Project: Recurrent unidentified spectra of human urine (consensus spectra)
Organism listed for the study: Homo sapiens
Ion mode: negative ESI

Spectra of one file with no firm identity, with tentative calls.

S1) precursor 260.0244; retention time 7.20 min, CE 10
96.9600;1 HO4S- | 180.0384;1 | 180.0666;5 C9H10NO3- loss of SO3 | 260.0236;100 precursor
-> C9H10NO6S-; most likely C9H11NO6S as [M-H]-. No structure assigned.
Ranked candidates for C9H11NO6S [M-H]-: tyrosine O-sulfate, NC(Cc1ccc(OS(=O)(=O)O)cc1)C(=O)O (36%); 2-amino-3-(2-sulfooxyphenyl)propanoic acid, NC(Cc1ccccc1OS(=O)(=O)O)C(=O)O (5%); not listed (59%)

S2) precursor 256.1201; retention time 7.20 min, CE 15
69.0345;1 C4H5O- | 72.0454;1 C3H6NO- | 74.0246;1 C2H4NO2- | 177.0557;1 C10H9O3- loss of C2H9NO2 | 256.1193;100 precursor
-> C12H18NO5-; most likely C12H19NO5 as [M-H]-. No structure assigned. Likely class: Carboxylic acids and derivatives.

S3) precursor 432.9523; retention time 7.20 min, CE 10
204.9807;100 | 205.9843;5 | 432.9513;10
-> Likely inorganic or metal-containing ion.

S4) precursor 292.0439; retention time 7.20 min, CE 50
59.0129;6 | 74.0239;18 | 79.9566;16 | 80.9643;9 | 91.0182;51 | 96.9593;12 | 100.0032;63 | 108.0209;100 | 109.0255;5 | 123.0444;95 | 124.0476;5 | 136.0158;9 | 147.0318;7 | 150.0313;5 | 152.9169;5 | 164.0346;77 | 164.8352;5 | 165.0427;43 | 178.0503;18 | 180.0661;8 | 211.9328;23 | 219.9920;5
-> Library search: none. Candidate ion formulas, none certain: C10H15NO5PS-, score 0.13. Low-mass fragments fit 100.0032 C3H2NO3-, 74.0239 C2H4NO2-, 59.0129 C2H3O2-. Possible markers: 74.0239 (glycinate).

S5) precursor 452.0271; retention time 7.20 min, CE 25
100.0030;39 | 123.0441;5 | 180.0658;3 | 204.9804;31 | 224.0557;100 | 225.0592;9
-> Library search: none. Candidate ion formulas, none certain: C18H14NO11S-, score 0.15. Low-mass fragments fit 100.0030 C3H2NO3-.

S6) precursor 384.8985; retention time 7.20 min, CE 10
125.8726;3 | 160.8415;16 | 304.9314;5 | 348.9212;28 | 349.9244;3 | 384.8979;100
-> Likely inorganic or metal-containing ion.

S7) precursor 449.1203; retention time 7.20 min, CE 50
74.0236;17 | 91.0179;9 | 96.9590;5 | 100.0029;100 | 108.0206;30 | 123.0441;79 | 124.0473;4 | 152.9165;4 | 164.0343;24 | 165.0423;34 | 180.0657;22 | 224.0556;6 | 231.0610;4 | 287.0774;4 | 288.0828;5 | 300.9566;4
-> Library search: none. Candidate ion formulas, none certain: C20H21N2O10-, score 0.33. Low-mass fragments fit 100.0029 C3H2NO3-, 74.0236 C2H4NO2-. Possible markers: 74.0236 (glycinate).

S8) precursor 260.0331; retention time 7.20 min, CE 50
59.0131;9 C2H3O2- | 74.0241;32 C2H4NO2- | 78.9583;6 CClO2- | 79.9566;7 | 80.9644;7 | 91.0183;46 | 91.0546;6 C7H7- | 96.9593;7 | 100.0033;39 C3H2NO3- | 108.0210;100 C3H7ClNO- | 113.0713;7 | 118.9414;34 | 123.0445;62 C7H7O2- | 127.0505;6 | 136.0160;7 C4H7ClNO2- | 152.9170;41 | 164.0347;54 C8H6NO3- loss of C2H5ClO2 | 165.0429;33 C8H7NO3-• | 201.0651;7 | 218.8851;7 | 221.8420;24 | 223.8389;14
-> Tentative composition C10H11ClNO5-.

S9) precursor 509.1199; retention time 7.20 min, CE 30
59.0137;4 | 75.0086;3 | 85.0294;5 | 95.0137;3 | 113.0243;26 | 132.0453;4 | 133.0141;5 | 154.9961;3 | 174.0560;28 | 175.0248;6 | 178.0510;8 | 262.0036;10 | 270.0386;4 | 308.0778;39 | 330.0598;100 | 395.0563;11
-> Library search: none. No formula scored well. Low-mass fragments fit 113.0243 C5H5O3-, 85.0294 C4H5O2-. Possible markers: 113.0243 (hexuronic acid or hexose fragment).

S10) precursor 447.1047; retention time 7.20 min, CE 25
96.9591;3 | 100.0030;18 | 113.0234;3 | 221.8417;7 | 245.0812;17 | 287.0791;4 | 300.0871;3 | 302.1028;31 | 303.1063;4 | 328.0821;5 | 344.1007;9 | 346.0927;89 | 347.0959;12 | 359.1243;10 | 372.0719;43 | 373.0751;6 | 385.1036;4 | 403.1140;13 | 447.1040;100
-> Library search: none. No formula scored well. Mass differences fit CO2 to 403.1140, C2H5NO2 to 372.0719. Low-mass fragments fit 100.0030 C3H2NO3-.

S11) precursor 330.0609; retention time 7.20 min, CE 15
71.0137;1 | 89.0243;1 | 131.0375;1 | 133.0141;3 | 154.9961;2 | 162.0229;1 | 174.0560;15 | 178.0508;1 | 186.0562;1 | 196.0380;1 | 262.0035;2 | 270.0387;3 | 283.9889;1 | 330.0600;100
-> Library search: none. Candidate ion formulas, none certain: C14H11F3NO5-, score 0.31. Mass differences fit C2H4O2 to 270.0387. Low-mass fragments fit 89.0243 C3H5O3-, 71.0137 C3H3O2-.

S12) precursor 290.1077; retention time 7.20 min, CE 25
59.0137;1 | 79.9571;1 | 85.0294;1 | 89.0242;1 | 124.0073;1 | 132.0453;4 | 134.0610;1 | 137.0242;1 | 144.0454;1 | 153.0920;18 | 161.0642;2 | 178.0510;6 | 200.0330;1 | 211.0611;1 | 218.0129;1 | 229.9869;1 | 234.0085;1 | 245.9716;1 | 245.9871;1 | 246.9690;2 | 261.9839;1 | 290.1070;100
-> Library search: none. Candidate ion formulas, none certain: C12H20NO5S-, score 0.58. Top candidate: [M-H]- of C12H21NO5S. Assuming C12H20NO5S-: fragment formulas: 218.0129 C7H8NO5S-, 211.0611 C10H11O5-, 178.0510 C9H8NO3-, 161.0642 C7H13O2S-, 153.0920 C9H13O2-, 144.0454 C9H6NO-, 134.0610 C8H8NO-, 132.0453 C8H6NO-, 124.0073 C2H6NO3S-, 89.0242 C3H5O3-, 85.0294 C4H5O2-, 59.0137 C2H3O2-. Mass differences fit C5H7NO3 to 161.0642.

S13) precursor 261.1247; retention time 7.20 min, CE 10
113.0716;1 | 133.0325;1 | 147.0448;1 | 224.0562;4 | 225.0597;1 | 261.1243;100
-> Tentative composition C14H17N2O3-.

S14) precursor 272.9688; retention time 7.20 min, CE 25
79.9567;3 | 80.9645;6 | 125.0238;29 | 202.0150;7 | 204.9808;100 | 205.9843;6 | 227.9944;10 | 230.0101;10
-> Likely inorganic or metal-containing ion. This scan alone may not settle the call.

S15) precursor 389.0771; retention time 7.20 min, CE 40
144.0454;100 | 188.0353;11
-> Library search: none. Candidate ion formulas, none certain: C14H18N2O9P-, score 0.42; C21H13N2O6-, score 0.11.

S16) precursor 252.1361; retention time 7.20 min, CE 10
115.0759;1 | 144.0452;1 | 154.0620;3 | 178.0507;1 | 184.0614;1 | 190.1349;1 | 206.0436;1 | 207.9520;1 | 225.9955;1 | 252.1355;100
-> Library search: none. Candidate ion formulas, none certain: C12H18N3O3-, score 0.38.

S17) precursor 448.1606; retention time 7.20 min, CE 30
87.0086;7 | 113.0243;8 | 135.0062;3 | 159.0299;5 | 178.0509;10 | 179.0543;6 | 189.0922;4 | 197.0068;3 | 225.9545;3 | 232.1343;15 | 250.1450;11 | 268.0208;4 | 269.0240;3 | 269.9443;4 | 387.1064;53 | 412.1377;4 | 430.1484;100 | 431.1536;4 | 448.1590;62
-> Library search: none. No formula scored well. Mass differences fit H2O to 430.1484. Low-mass fragments fit 113.0243 C5H5O3-, 87.0086 C3H3O3-.

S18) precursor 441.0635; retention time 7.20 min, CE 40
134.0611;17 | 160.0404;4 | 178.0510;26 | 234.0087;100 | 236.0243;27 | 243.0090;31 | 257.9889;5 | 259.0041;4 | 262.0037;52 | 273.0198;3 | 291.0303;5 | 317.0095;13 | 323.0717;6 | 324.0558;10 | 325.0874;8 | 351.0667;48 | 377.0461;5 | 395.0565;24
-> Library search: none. Candidate ion formulas, none certain: C13H17N2O15-, score 0.57; C19H19Cl2N2O6-, score 0.21; C17H17N2O10S-, score 0.21. Assuming C13H17N2O15-: fragment formulas: 395.0565 C12H15N2O13-, 377.0461 C12H13N2O12-, 351.0667 C11H15N2O11-, 325.0874 C10H17N2O10-, 324.0558 C10H14NO11-, 323.0717 C10H15N2O10-, 317.0095 C6H9N2O13-, 291.0303 C5H11N2O12-, 262.0037 C4H8NO12-, 243.0090 C4H7N2O10-, 236.0243 C3H10NO11-, 234.0087 C3H8NO11-, 178.0510 C9H8NO3-, 160.0404 C9H6NO2-, 134.0611 C8H8NO-. Mass differences fit CH2O2 to 395.0565.

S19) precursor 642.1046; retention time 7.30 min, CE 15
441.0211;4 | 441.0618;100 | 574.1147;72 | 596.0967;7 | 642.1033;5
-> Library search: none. Candidate ion formulas, none certain: C18H28NO24-, score 0.10; C29H25NO14P-, score 0.08.

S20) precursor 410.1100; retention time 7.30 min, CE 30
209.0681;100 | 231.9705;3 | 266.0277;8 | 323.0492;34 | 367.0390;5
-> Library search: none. Candidate ion formulas, none certain: C11H25NO13P-, score 0.13.

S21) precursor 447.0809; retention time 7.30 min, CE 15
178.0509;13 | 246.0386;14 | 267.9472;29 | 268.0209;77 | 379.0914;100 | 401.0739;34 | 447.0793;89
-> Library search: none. Candidate ion formulas, none certain: C19H19N4O5S2-, score 0.31. Mass differences fit CH2O2 to 401.0739.

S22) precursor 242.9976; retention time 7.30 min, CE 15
163.0401;79 C9H7O3- loss of SO3 | 174.9561;6 | 242.9971;100 precursor
-> C9H7O6S-; most likely C9H8O6S as [M-H]-. No structure assigned.
Ranked candidates for C9H8O6S [M-H]-: 4-Hydroxycinnamic acid sulfate, O=C(O)C=Cc1ccc(OS(=O)(=O)O)cc1 (10%); not listed (90%)
